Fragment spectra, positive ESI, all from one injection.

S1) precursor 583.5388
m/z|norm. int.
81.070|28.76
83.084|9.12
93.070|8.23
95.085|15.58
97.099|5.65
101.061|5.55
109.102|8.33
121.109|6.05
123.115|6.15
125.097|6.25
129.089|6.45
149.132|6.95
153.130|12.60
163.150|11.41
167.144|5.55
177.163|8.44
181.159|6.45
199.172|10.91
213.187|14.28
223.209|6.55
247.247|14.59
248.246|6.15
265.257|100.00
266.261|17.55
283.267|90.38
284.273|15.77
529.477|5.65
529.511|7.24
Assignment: Fragments with one fitting formula: 149.132 C11H17+, 95.085 C7H11+, 93.070 C7H9+, 83.084 C6H11+, 81.070 C6H9+. It comes off at 555 s.

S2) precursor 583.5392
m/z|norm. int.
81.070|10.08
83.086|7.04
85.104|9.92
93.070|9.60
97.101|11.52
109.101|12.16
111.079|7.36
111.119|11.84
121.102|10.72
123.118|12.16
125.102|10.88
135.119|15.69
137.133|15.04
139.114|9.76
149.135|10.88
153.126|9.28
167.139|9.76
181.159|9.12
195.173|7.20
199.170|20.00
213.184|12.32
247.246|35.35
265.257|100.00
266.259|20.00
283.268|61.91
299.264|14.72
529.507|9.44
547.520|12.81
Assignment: Fragments with one fitting formula: 109.101 C8H13+, 97.101 C7H13+, 93.070 C7H9+, 83.086 C6H11+, 81.070 C6H9+. It comes off at 556 s.

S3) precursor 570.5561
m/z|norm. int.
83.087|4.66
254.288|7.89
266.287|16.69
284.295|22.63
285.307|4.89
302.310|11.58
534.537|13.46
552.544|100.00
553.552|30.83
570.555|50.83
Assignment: Tentative formulas, best first: C34H72N3O3+ (47% of fragment height). Neutral losses: H2O to 552.544. It comes off at 557 s.

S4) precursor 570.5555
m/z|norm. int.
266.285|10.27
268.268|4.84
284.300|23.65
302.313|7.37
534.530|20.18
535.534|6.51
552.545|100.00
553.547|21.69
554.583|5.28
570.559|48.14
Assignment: Tentative formulas, best first: C34H72N3O3+ (36% of fragment height). Neutral losses: H2O to 552.545. It comes off at 557 s.

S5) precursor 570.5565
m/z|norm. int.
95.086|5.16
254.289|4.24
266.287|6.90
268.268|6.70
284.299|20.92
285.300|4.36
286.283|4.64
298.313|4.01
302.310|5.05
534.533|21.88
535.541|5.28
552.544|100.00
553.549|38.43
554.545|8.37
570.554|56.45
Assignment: Tentative formulas, best first: C34H72N3O3+ (54% of fragment height). Neutral losses: H2O to 552.544, 2 H2O to 534.533. It comes off at 561 s.

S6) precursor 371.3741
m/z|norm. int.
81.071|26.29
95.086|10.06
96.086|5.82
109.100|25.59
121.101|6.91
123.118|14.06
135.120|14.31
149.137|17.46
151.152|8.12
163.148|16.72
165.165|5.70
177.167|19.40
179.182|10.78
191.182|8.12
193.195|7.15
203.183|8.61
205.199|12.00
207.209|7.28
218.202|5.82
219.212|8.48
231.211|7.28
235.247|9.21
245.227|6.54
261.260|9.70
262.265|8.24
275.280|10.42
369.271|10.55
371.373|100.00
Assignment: Fragments with one fitting formula: 163.148 C12H19+, 121.101 C9H13+, 109.100 C8H13+, 95.086 C7H11+. It comes off at 570 s.

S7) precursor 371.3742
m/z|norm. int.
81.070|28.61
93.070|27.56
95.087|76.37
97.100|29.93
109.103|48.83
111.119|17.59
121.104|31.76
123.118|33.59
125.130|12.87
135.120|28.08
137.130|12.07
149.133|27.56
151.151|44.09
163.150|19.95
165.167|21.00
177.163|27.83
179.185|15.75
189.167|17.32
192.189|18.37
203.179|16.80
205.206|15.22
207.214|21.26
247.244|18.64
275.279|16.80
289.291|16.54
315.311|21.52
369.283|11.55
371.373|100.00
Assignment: Neutral losses: C4H8 to 315.311. Fragments with one fitting formula: 149.133 C11H17+, 97.100 C7H13+, 93.070 C7H9+, 81.070 C6H9+. It comes off at 571 s.

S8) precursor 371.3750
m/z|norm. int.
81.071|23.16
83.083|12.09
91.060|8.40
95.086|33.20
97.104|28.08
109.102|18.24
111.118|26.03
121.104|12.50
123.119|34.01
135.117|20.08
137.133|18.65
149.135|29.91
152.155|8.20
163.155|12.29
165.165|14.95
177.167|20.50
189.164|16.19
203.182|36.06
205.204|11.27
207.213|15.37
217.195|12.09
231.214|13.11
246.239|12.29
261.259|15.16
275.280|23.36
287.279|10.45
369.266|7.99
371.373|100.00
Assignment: Fragments with one fitting formula: 163.155 C6H19N4O+, 137.133 C10H17+, 135.117 C10H15+, 109.102 C8H13+, 95.086 C7H11+. It comes off at 572 s.

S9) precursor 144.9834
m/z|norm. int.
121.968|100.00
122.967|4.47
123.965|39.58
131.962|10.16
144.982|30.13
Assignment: Tentative composition C5H2N2NaS+. This scan alone may not settle the call. Some main peaks are unassigned, so the spectrum may be mixed. It comes off at 578 s.

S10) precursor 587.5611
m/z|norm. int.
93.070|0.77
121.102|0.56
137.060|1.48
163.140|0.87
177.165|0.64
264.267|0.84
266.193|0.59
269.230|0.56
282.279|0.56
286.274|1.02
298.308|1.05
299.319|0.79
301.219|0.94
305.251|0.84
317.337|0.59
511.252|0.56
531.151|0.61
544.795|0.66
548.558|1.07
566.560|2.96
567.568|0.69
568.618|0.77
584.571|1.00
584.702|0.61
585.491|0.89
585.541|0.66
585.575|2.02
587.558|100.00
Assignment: Fragments with one fitting formula: 137.060 C8H9O2+, 121.102 C9H13+, 93.070 C7H9+. It comes off at 581 s.

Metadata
Organism or sample type: Homo sapiens
Acquired on: maXis
Extract: methanol-water (1:1)
Material: feces
Method: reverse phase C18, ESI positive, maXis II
Clinical group: liver cirrhosis
Title: twin study
Tags: fecal, NAFLD, twins
MassIVE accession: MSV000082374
